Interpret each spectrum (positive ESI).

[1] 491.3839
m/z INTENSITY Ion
92.023 0.234
94.068 0.268
95.085 0.309 C7H11+
97.101 0.223 C7H13+
99.080 0.323 C6H11O+
109.101 0.975 C8H13+
111.116 0.329 C8H15+
115.077 0.226
123.080 0.265 C8H11O+
123.116 1.000 C9H15+
127.112 0.347 C8H15O+
151.149 0.359 C11H19+
183.056 0.218
209.131 0.212 C16H17+
214.168 0.246
320.180 0.271
354.435 0.211
371.156 0.265
452.533 0.242
473.444 0.888
481.585 0.220
Result: Best ion formula, uncertain: C29H51N2O4+. tR 41.9 min.
Structure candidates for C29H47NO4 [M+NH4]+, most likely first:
  CC(=O)OC1CCC2(C)C(=C([N+](=O)[O-])CC3C2CCC2(C)C(C(C)CCCC(C)C)CCC32)C1 0.34
  not listed 0.66

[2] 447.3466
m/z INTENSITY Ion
95.085 0.151 C7H11+
97.101 0.172 C7H13+
109.101 0.413 C8H13+
111.116 0.176 C8H15+
119.085 0.142 C9H11+
121.100 0.139 C9H13+
123.116 0.245 C9H15+
132.137 0.344
135.080 0.131 C9H11O+
137.095 0.141 C9H13O+
137.132 0.190 C10H17+
149.023 1.000 C8H5O3+
151.111 0.119 C10H15O+
151.147 0.174 C11H19+
163.110 0.126 C11H15O+
163.147 0.123 C12H19+
311.118 0.137
343.010 0.159
361.026 0.537
389.377 0.134
394.407 0.125
429.375 0.128
Result: Best ion formula, uncertain: C28H47O4+. tR 42.0 min.
Structure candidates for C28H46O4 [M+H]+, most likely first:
  Didecyl phthalate, CCCCCCCCCCOC(=O)c1ccccc1C(=O)OCCCCCCCCCC 0.06
  bis(2-propylheptyl) benzene-1,2-dicarboxylate, CCCCCC(CCC)COC(=O)c1ccccc1C(=O)OCC(CCC)CCCCC 0.04
  not listed 0.90

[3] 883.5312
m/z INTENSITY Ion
93.070 0.104 C7H9+
184.072 0.212 C9H12O4+•
252.207 0.094
280.743 0.118
283.018 0.562
284.021 0.127
285.222 0.130 C20H29O+
339.289 0.425 C21H39O3+
341.248 0.436 C23H33O2+
476.423 0.108 C31H56O3+•
507.958 0.106
521.457 0.126 C33H61O4+
549.075 0.122
555.471 0.090
623.500 1.000
640.121 0.116
641.517 0.152
679.815 0.118
795.439 0.157 C42H68O12P+
817.284 0.123
Result: Likely the lipid PI 38:6 (C47H79O13P, [M+H]+). tR 42.1 min.

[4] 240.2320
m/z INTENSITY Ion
86.121 0.030
100.091 0.245
136.167 0.066
141.181 0.078
168.199 0.036
180.208 0.118
181.157 1.000 C12H21O+
182.085 0.039
198.224 0.039
212.196 0.051
222.189 0.218
223.168 0.150
Result: Best ion formula, uncertain: C15H30NO+. tR 42.1 min.

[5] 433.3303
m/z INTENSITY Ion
95.085 0.033
98.984 0.724
149.023 1.000 C8H5O3+
208.952 0.071
210.950 0.106
Result: Best ion formula, uncertain: C27H45O4+. tR 42.3 min.
Structure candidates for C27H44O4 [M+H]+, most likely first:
  2-O-decyl 1-O-nonyl benzene-1,2-dicarboxylate, CCCCCCCCCCOC(=O)c1ccccc1C(=O)OCCCCCCCCC 0.16
  not listed 0.84

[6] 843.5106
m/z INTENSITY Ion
120.966 0.705
121.100 0.032
184.073 0.052
195.002 0.117 C3H9NaO6P+
227.199 0.047 C14H27O2+
283.019 0.049
339.288 1.000
361.270 0.122 C21H38NaO3+
385.272 0.774
407.254 0.945
425.264 0.046
459.246 0.548
487.221 0.046
505.230 0.955
Result: Best ion formula, uncertain: C46H77NaO10P+. tR 42.5 min.

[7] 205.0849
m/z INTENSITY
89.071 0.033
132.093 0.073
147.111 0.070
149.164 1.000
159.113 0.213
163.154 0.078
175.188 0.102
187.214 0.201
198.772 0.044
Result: Best ion formula, uncertain: C12H13O3+. This scan alone may not settle the call. Much of the strong signal is not assigned to this ion. tR 42.7 min.

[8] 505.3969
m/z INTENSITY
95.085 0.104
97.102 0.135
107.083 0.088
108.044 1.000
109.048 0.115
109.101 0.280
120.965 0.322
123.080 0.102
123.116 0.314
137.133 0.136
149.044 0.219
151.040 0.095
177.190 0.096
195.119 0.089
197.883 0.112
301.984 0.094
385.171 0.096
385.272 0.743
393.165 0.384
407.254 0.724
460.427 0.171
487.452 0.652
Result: By mass alone: 137.133 C10H17+, 123.116 C9H15+, 109.101 C8H13+, 97.102 C7H13+, 95.085 C7H11+. No confident formula. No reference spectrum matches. tR 42.8 min.

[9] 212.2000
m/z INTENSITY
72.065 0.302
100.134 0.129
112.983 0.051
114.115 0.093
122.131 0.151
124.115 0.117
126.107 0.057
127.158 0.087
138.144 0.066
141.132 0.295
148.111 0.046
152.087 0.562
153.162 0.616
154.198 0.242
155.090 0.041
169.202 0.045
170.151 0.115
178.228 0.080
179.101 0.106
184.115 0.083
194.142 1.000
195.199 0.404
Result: Best ion formula, uncertain: C13H26NO+. Much of the strong signal is not assigned to this ion. tR 43.2 min.

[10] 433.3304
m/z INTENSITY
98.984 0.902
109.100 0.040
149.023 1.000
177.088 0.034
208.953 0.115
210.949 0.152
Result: Best ion formula, uncertain: C27H45O4+. Much of the strong signal is not assigned to this ion. tR 43.4 min.

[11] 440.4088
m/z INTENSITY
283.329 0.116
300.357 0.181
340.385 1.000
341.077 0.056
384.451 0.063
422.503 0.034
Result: Ion formula C27H54NO3+; adduct and structure open. This scan alone may not settle the call. Much of the strong signal is not assigned to this ion. tR 43.5 min.

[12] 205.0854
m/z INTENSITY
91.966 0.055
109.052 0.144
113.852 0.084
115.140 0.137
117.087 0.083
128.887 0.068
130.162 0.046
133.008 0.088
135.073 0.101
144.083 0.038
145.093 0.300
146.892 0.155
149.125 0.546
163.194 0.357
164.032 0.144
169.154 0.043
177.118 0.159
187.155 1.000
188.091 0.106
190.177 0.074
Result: Best ion formula, uncertain: C12H13O3+. This scan alone may not settle the call. Much of the strong signal is not assigned to this ion. tR 43.8 min.

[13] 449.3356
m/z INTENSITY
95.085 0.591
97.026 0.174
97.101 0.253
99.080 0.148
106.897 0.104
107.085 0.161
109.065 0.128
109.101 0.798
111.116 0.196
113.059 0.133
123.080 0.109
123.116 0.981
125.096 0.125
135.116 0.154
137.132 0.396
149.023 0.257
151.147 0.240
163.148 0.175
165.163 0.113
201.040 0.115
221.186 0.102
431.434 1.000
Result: By mass alone: 163.148 C12H19+, 151.147 C11H19+, 137.132 C10H17+, 135.116 C10H15+, 123.116 C9H15+, 111.116 C8H15+, 109.101 C8H13+, 107.085 C8H11+, 97.101 C7H13+, 95.085 C7H11+. No confident formula. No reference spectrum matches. tR 43.8 min.

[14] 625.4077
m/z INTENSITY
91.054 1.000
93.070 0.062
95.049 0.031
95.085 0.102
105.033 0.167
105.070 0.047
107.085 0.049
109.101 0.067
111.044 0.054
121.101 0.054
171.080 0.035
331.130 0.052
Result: By mass alone: 121.101 C9H13+, 109.101 C8H13+, 95.085 C7H11+, 93.070 C7H9+, 91.054 C7H7+. Possible markers: 91.054 (benzyl or tropylium). Candidate ion formulas, none certain: C38H57O7+ (score 0.22, explains 94%). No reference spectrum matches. tR 43.9 min.

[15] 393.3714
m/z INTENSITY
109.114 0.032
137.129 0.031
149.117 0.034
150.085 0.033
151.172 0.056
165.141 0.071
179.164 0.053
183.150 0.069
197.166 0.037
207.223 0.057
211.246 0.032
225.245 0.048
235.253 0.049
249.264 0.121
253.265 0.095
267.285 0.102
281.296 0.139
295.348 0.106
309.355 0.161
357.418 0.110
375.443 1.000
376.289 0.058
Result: Best ion formula, uncertain: C26H49O2+. This scan alone may not settle the call. Much of the strong signal is not assigned to this ion. tR 43.9 min.

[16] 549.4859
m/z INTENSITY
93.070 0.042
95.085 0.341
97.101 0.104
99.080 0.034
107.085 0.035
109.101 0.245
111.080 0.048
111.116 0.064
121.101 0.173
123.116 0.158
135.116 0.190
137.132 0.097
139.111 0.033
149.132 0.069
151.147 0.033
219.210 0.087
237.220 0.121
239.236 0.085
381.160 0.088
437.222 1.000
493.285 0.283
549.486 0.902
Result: By mass alone: 137.132 C10H17+, 135.116 C10H15+, 123.116 C9H15+, 121.101 C9H13+, 111.116 C8H15+, 109.101 C8H13+, 97.101 C7H13+, 95.085 C7H11+. No confident formula. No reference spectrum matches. tR 44.0 min.

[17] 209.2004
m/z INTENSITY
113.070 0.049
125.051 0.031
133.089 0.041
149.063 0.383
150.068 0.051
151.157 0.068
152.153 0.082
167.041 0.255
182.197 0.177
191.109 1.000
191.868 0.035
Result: Ion formula C13H25N2+; adduct and structure open. This scan alone may not settle the call. Much of the strong signal is not assigned to this ion. tR 44.1 min.

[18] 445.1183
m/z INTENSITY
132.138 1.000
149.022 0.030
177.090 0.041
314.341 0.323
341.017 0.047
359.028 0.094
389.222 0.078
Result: Reads as siloxane background ion. tR 44.3 min.

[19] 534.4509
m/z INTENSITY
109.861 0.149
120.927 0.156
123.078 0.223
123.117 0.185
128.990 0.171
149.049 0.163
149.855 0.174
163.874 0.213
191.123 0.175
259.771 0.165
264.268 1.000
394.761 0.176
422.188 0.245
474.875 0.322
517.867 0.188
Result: Best ion formula, uncertain: C33H60NO4+. tR 44.4 min.

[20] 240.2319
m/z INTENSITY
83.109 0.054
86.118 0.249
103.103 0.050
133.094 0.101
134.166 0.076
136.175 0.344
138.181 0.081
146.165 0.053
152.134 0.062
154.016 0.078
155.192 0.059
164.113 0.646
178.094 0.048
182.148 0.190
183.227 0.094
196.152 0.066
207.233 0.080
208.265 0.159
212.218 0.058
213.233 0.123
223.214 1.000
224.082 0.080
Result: Best ion formula, uncertain: C15H30NO+. Much of the strong signal is not assigned to this ion. tR 44.5 min.

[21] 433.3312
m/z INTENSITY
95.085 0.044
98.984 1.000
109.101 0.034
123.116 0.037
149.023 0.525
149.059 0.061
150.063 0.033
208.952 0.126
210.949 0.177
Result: Best ion formula, uncertain: C27H45O4+. Much of the strong signal is not assigned to this ion. tR 44.5 min.

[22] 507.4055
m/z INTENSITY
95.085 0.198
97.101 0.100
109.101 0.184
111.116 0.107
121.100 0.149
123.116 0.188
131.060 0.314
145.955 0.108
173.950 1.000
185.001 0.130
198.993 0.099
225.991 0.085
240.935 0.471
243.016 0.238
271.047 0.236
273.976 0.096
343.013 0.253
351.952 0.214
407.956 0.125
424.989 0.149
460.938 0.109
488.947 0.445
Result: By mass alone: 131.060 C8H7N2+, 123.116 C9H15+, 111.116 C8H15+, 109.101 C8H13+, 97.101 C7H13+, 95.085 C7H11+. No confident formula. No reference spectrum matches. tR 44.6 min.

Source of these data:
Source: Homo sapiens
Instrument: LTQ Orbitrap Velos
Study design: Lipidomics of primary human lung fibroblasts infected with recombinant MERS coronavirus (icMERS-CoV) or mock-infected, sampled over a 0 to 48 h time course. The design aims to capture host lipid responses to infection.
Run details: time: 48 h; method: lipidomics LC-MS/MS, HSST3 column, positive mode; treatment: icMERS-CoV infection; material: primary lung fibroblasts
Project: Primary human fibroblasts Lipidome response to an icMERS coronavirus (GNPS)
